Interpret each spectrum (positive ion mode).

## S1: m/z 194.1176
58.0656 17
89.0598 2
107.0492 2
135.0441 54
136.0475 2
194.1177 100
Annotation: Tentatively (4-carboxyphenyl)methyl-trimethylazanium, C[N+](C)(C)Cc1ccc(C(=O)O)cc1 (C11H16NO2, [M]+). Elutes at 7.4 min.
Structure candidates for C11H16NO2 [M]+, most likely first: (4-carboxyphenyl)methyl-trimethylazanium, C[N+](C)(C)Cc1ccc(C(=O)O)cc1: 0.58; (3-carboxyphenyl)methyl-trimethylazanium, C[N+](C)(C)Cc1cccc(C(=O)O)c1: 0.06; other: 0.36
Fragment ions: 58.0656 = C3H8N+ (loss of C8H8O2); 107.0492 = C7H7O+ (loss of C4H9NO); 135.0441 = C8H7O2+ (loss of C3H9N); 194.1177 = C11H16NO2+ (precursor)

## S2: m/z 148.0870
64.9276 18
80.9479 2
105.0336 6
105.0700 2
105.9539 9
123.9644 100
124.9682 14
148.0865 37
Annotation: Ion formula probably C8H10N3+. This scan alone may not settle the call. Some main peaks are unassigned, so the spectrum may be mixed. Elutes at 7.4 min.

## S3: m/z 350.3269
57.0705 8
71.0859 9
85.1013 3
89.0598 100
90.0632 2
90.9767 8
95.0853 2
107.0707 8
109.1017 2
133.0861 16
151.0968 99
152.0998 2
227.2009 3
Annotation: [M+NH4]+ of C19H40O4; a weak lead is 2-[2-(2-tridecoxyethoxy)ethoxy]ethanol, CCCCCCCCCCCCCOCCOCCOCCO or something close to it. Class: Organooxygen compounds. Elutes at 7.5 min.
Structure candidates for C19H40O4 [M+NH4]+, most likely first: 2-[2-(2-tridecoxyethoxy)ethoxy]ethanol, CCCCCCCCCCCCCOCCOCCOCCO: 0.50; 2-[2-(2-tridecan-2-yloxyethoxy)ethoxy]ethanol, CCCCCCCCCCCC(C)OCCOCCOCCO: 0.09; other: 0.41
Fragment ions: 57.0705 = C4H9+; 71.0859 = C5H11+; 107.0707 = C4H11O3+; 151.0968 = C6H15O4+ (loss of C13H29N)

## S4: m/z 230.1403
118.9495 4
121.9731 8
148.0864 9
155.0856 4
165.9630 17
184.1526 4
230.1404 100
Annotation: Ion formula probably C12H16N5+. This scan alone may not settle the call. Elutes at 7.3 min.

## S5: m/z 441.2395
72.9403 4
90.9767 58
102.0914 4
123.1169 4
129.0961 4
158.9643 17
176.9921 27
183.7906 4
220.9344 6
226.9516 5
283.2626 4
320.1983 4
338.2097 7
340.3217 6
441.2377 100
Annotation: Ion formula probably C21H39NaO6P+. This scan alone may not settle the call. Elutes at 7.3 min.

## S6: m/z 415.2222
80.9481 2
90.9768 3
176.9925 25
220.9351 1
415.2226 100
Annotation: [M+Na]+ of C19H37O6P; a weak lead is CPA(16:0/0:0), CCCCCCCCCCCCCCCC(=O)OCC1COP(=O)(O)O1 or something close to it. Elutes at 7.2 min.
Structure candidates for C19H37O6P [M+Na]+, most likely first: CPA(16:0/0:0), CCCCCCCCCCCCCCCC(=O)OCC1COP(=O)(O)O1: 0.70; other: 0.30
Fragment ions: 176.9925 = C3H7NaO5P+; 415.2226 = C19H37NaO6P+ (precursor)

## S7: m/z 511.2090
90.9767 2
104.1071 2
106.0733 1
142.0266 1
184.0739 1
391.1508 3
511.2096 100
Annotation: Ion formula probably C30H32NaO6+. This scan alone may not settle the call. Elutes at 7.5 min.

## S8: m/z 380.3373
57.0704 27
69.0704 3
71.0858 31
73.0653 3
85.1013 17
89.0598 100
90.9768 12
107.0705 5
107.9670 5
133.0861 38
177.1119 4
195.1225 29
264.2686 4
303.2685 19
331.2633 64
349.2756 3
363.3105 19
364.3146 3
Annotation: [M+NH4]+ of C20H42O5; probably 3,6,9,12-Tetraoxatetracosan-1-ol, CCCCCCCCCCCCOCCOCCOCCOCCO or a near isomer. Class: Organooxygen compounds. Elutes at 7.2 min.
Structure candidates for C20H42O5 [M+NH4]+, most likely first: 3,6,9,12-Tetraoxatetracosan-1-ol, CCCCCCCCCCCCOCCOCCOCCOCCO: 0.73; 2-[2-[2-[2-(3-methylundecoxy)ethoxy]ethoxy]ethoxy]ethanol, CCCCCCCCC(C)CCOCCOCCOCCOCCO: 0.04; 2-[2-[2-[2-(5-methylundecoxy)ethoxy]ethoxy]ethoxy]ethanol, CCCCCCC(C)CCCCOCCOCCOCCOCCO: 0.03; other: 0.20
Fragment ions: 57.0704 = C4H9+; 71.0858 = C5H11+; 85.1013 = C6H13+; 107.0705 = C4H11O3+; 195.1225 = C8H19O5+ (loss of C12H27N); 264.2686 = C18H34N+ (loss of C2H12O5); 363.3105 = C20H43O5+ (loss of NH3)

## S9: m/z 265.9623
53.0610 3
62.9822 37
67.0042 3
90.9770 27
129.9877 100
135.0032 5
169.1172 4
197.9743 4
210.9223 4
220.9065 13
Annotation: Likely inorganic or metal-containing ion. Elutes at 7.3 min.

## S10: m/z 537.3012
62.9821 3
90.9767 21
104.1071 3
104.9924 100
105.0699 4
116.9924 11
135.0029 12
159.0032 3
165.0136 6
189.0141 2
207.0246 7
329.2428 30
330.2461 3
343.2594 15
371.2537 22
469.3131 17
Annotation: Ranked ion formulas (unconfirmed): C26H50O7PS+ 0.09. Elutes at 7.5 min.

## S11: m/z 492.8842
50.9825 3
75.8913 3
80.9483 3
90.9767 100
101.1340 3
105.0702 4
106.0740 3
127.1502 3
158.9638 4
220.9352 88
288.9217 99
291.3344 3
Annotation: Likely inorganic or metal-containing ion. Elutes at 7.3 min.

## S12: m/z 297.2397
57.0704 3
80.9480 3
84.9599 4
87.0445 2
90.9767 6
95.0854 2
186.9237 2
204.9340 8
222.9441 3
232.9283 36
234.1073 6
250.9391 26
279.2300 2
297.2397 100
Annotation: Likely inorganic or metal-containing ion. Elutes at 7.2 min.

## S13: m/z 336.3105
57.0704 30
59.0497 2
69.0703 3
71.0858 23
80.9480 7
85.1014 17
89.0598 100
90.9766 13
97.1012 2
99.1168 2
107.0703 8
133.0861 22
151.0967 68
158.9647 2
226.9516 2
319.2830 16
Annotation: [M+NH4]+ of C18H38O4; a weak lead is Triethylene Glycol Monododecyl Ether, CCCCCCCCCCCCOCCOCCOCCO or something close to it. Class: Organooxygen compounds. Elutes at 7.2 min.
Structure candidates for C18H38O4 [M+NH4]+, most likely first: Triethylene Glycol Monododecyl Ether, CCCCCCCCCCCCOCCOCCOCCO: 0.69; 2-[2-[2-(10-methylundecoxy)ethoxy]ethoxy]ethanol, CC(C)CCCCCCCCCOCCOCCOCCO: 0.03; other: 0.28
Fragment ions: 57.0704 = C4H9+; 71.0858 = C5H11+; 85.1014 = C6H13+; 107.0703 = C4H11O3+; 151.0967 = C6H15O4+ (loss of C12H27N)

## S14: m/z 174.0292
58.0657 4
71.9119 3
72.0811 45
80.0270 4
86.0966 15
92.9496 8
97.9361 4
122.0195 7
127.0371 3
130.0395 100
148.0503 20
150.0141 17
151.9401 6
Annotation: Losses from the precursor: CO2 to 130.0395. Elutes at 7.4 min.

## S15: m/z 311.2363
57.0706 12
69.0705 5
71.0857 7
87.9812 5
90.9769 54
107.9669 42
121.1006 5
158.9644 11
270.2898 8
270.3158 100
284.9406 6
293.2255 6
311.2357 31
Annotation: Ion formula probably C22H31O+. This scan alone may not settle the call. Some main peaks are unassigned, so the spectrum may be mixed. Elutes at 7.3 min.

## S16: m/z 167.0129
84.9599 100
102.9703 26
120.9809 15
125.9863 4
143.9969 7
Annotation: Likely inorganic or metal-containing ion. Elutes at 7.4 min.

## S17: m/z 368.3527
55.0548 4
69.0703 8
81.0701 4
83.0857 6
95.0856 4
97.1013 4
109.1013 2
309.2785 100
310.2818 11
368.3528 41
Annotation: Tentatively the lipid FA 18:1 ester of choline (C23H46NO2, [M]+). Elutes at 7.2 min.
Fragment ions: 69.0703 = C5H9+; 83.0857 = C6H11+; 97.1013 = C7H13+; 309.2785 = C20H37O2+ (loss of C3H9N); 368.3528 = C23H46NO2+ (precursor)

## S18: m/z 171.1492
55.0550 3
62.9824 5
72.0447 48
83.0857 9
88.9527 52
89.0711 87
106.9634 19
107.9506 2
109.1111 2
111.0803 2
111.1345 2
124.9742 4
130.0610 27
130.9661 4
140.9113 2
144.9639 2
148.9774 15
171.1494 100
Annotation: Likely 3-Cyclohexyl-1,1-dimethylurea, CN(C)C(=O)NC1CCCCC1 (C9H18N2O, [M+H]+). Elutes at 7.5 min.
Structure candidates for C9H18N2O [M+H]+, most likely first: 3-Cyclohexyl-1,1-dimethylurea, CN(C)C(=O)NC1CCCCC1: 0.74; other: 0.26
Fragment ions: 72.0447 = C3H6NO+ (loss of C6H13N); 83.0857 = C6H11+ (loss of C3H8N2O); 89.0711 = C3H9N2O+ (loss of C6H10); 171.1494 = C9H19N2O+ (precursor)

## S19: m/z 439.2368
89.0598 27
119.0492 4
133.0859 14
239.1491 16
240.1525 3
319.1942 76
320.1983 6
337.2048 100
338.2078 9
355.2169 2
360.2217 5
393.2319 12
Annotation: Losses from the precursor: CH2O2 to 393.2319. Low-mass fragments fit 133.0859 C6H13O3+, 89.0598 C4H9O2+. Elutes at 7.4 min.

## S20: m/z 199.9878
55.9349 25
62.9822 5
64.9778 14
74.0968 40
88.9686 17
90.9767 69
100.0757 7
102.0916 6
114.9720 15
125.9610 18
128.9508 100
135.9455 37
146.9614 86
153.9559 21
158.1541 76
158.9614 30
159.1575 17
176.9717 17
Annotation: Likely inorganic or metal-containing ion. Elutes at 7.3 min.

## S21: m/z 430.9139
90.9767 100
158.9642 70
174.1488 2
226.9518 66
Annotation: Likely salt cluster ion: C6H6O12Na7+. Elutes at 7.3 min.

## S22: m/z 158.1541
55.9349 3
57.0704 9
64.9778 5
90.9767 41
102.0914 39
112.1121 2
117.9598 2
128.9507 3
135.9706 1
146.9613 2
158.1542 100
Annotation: Ion C9H20NO+, likely [M+H]+ of C9H19NO; structure open. This scan alone may not settle the call. Elutes at 7.5 min.
Fragment ions: 57.0704 = C4H9+ (loss of C5H11NO); 102.0914 = C5H12NO+ (loss of C4H8); 112.1121 = C7H14N+ (loss of C2H6O); 158.1542 = C9H20NO+ (precursor)

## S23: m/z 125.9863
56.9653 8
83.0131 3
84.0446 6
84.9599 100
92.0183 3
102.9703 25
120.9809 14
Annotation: Likely calcium adduct ion: CaC3H4NO2+. Elutes at 7.5 min.

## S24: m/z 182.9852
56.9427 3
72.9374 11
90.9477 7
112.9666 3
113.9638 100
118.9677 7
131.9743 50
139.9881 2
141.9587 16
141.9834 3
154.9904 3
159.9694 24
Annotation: Likely inorganic or metal-containing ion. Elutes at 7.2 min.

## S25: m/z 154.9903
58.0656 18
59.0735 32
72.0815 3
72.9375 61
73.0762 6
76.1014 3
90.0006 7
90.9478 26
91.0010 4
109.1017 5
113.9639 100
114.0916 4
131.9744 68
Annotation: Likely inorganic or metal-containing ion. Elutes at 7.3 min.
